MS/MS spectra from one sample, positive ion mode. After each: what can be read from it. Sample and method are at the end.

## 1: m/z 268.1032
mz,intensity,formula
136.0621,999,C5H6N5+ loss of C5H8O4
137.0606,183,
188.9726,102,
236.9455,72,
Call: Best ion formula, uncertain: C10H14N5O4+. (p = 0.52). Elutes at 21 s.
Structure candidates for C10H13N5O4 [M+H]+, most likely first: Adenosine, Nc1ncnc2c1ncn2C1OC(CO)C(O)C1O: 30%; 2-(6-aminopurin-9-yl)-5-methoxyoxolane-3,4-diol, COC1OC(n2cnc3c(N)ncnc32)C(O)C1O: 3%; none of these: 67%

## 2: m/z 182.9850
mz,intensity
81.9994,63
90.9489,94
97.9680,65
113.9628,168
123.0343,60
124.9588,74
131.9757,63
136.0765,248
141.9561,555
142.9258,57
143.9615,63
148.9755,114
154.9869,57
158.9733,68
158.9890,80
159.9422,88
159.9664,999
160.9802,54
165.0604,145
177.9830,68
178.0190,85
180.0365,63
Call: Reads as inorganic or metal-containing ion. A better scan would help confirm this. (p = 0.78). Elutes at 24 s.

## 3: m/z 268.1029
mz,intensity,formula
98.9825,111,
127.0379,69,C6H7O3+ loss of C4H7N5O
136.0623,999,C5H6N5+ loss of C5H8O4
137.0438,76,C5H5N4O+ loss of C5H9NO3
143.0343,99,
161.1313,42,
174.9553,126,
250.9651,95,
268.1039,801,C10H14N5O4+ (precursor)
Call: Best ion formula, uncertain: C10H14N5O4+. (p = 0.80). Elutes at 35 s.
Structure candidates for C10H13N5O4 [M+H]+, most likely first: Adenosine, Nc1ncnc2c1ncn2C1OC(CO)C(O)C1O: 19%; 2-(6-aminopurin-9-yl)-5-methoxyoxolane-3,4-diol, COC1OC(n2cnc3c(N)ncnc32)C(O)C1O: 7%; none of these: 74%

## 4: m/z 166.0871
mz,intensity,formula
84.9593,163,
85.9634,42,
97.0067,67,
113.9628,72,
120.0817,999,C8H10N+ loss of CH2O2
125.9846,84,
135.0551,39,
146.9222,57,
146.9623,42,
149.0530,72,
152.0159,59,
154.0365,67,
160.9743,57,
162.0020,57,
166.0864,876,C9H12NO2+ (precursor)
Call: Best ion formula, uncertain: C9H12NO2+. (p = 0.70). Elutes at 45 s.

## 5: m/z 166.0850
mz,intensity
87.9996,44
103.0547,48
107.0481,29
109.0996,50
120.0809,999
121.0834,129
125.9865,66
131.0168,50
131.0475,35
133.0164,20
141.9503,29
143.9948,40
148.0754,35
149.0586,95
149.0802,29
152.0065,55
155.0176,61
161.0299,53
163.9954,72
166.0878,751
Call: Candidate ion formulas, none certain: C9H12NO2+ 0.81. If right, neutral C9H11NO2, [M+H]+. Under C9H12NO2+: assigned ions: 149.0586 C9H9O2+, 120.0809 C8H10N+, 103.0547 C8H7+. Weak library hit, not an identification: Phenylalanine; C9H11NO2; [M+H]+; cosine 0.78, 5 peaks. Elutes at 46 s.

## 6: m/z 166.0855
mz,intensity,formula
84.9590,117,
116.9463,50,
120.0803,999,C8H10N+ phenylalanine immonium
120.1476,26,
121.0874,65,
131.0446,81,
149.0531,33,
162.0014,34,
166.0868,828,C9H12NO2+ (precursor)
Call: Likely Phenylalanine, NC(Cc1ccccc1)C(=O)O (C9H11NO2, [M+H]+). Class: Carboxylic acids and derivatives. A better scan would help confirm this. (p = 0.84). Elutes at 47 s.
Structure candidates for C9H11NO2 [M+H]+, most likely first: Phenylalanine, NC(Cc1ccccc1)C(=O)O: 84%; none of these: 16%

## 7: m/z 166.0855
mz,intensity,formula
84.9536,51,
102.9729,42,
118.0655,90,C8H8N+ loss of CH4O2
118.9379,56,
120.0804,999,C8H10N+ loss of CH2O2
121.0821,39,
144.9972,53,
149.0580,104,C9H9O2+ loss of NH3
162.0050,36,
166.0860,438,C9H12NO2+ (precursor)
Call: The ion is C9H12NO2+. (p = 0.92). Elutes at 49 s.
Structure candidates, most likely first: Cinnamic acid, O=C(O)C=Cc1ccccc1 as [M+NH4]+: 30%; Phenylalanine, NC(Cc1ccccc1)C(=O)O as [M+H]+: 8%; none of these: 62%

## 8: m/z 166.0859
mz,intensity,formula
84.9619,44,
87.0399,53,
102.9700,41,
105.0299,32,
113.9601,37,
120.0797,999,C8H10N+ phenylalanine immonium
121.0845,146,
125.9849,85,
128.0289,49,
131.0501,48,C9H7O+ loss of H2O + NH3
136.9515,43,
137.0585,41,C8H9O2+ loss of CH3N
141.0447,20,
143.9983,34,
149.0586,58,C9H9O2+ loss of NH3
151.0549,73,
151.0908,27,
155.9481,32,
158.9976,39,
160.8316,24,
162.9882,39,
166.0858,831,C9H12NO2+ (precursor)
Call: Likely Phenylalanine, NC(Cc1ccccc1)C(=O)O (C9H11NO2, [M+H]+). A better scan would help confirm this. (p = 0.85). Elutes at 50 s.
Structure candidates for C9H11NO2 [M+H]+, most likely first: Phenylalanine, NC(Cc1ccccc1)C(=O)O: 85%; none of these: 15%

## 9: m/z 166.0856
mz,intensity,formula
74.9548,24,
79.0558,26,
84.9618,129,
97.9905,23,
102.9691,26,
120.0804,999,C8H10N+ phenylalanine immonium
121.0856,76,
121.9082,24,
125.9846,63,
128.1465,20,
131.0330,31,
131.0503,54,
144.0141,50,
145.0099,27,
149.0628,59,
154.0220,37,
155.0171,29,
162.0086,30,
166.0871,630,C9H12NO2+ (precursor)
Call: Phenylalanine, NC(Cc1ccccc1)C(=O)O; C9H11NO2, [M+H]+. No standard was run. A better scan would help confirm this. (p = 0.92). Elutes at 51 s.
Structure candidates for C9H11NO2 [M+H]+, most likely first: Phenylalanine, NC(Cc1ccccc1)C(=O)O: 92%; none of these: 8%

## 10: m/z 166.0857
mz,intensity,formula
82.0195,72,
84.9665,82,
102.9719,112,
120.0797,992,C8H10N+ phenylalanine immonium
125.0762,99,
125.9875,65,
142.9995,78,
143.9975,143,
149.0583,119,C9H9O2+ loss of NH3
154.9654,68,
166.0859,999,C9H12NO2+ (precursor)
Call: Phenylalanine, NC(Cc1ccccc1)C(=O)O; C9H11NO2, [M+H]+. No standard was run. A better scan would help confirm this. (p = 0.90). Elutes at 52 s.
Structure candidates for C9H11NO2 [M+H]+, most likely first: Phenylalanine, NC(Cc1ccccc1)C(=O)O: 90%; none of these: 10%

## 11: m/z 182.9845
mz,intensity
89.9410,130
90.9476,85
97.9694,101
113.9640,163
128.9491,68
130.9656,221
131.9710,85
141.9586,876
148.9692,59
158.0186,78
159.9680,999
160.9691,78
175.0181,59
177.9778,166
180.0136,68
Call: Reads as inorganic or metal-containing ion. (p = 0.80). Elutes at 54 s.

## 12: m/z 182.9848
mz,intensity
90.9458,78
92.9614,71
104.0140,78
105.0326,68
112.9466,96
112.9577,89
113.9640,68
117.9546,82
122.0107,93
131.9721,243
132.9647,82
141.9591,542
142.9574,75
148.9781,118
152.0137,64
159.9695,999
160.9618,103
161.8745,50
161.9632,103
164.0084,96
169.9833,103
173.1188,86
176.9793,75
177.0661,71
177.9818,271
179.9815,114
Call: Reads as inorganic or metal-containing ion. (p = 0.80). Elutes at 55 s.

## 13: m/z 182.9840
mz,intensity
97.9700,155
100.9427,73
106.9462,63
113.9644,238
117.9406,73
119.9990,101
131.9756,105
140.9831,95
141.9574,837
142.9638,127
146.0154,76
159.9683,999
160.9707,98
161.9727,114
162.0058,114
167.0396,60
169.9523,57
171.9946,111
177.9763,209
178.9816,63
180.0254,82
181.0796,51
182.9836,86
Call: Reads as inorganic or metal-containing ion. (p = 0.80). Elutes at 56 s.

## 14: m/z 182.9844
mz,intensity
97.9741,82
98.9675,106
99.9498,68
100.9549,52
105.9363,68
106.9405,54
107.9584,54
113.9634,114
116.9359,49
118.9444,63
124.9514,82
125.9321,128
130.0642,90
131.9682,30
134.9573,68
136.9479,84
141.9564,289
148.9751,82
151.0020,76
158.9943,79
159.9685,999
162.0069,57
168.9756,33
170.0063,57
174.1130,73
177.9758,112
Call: Reads as inorganic or metal-containing ion. A better scan would help confirm this. (p = 0.78). Elutes at 56 s.

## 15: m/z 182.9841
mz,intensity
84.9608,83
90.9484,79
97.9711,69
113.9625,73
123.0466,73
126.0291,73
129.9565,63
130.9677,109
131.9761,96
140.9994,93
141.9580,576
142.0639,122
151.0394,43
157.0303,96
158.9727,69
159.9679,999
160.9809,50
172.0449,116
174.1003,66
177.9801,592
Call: Reads as inorganic or metal-containing ion. (p = 0.80). Elutes at 64 s.

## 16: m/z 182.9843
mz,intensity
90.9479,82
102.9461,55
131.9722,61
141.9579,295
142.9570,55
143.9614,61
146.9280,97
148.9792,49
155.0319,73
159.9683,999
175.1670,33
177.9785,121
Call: Reads as inorganic or metal-containing ion. (p = 0.80). Elutes at 65 s.

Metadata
Organism or sample type: Citrus sinensis
Instrument: maXis 4G
Material: leaf
Extract: ethanol (100%)
Title: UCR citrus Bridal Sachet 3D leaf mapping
Tags: citrus, orange, HLB, greening, leaf
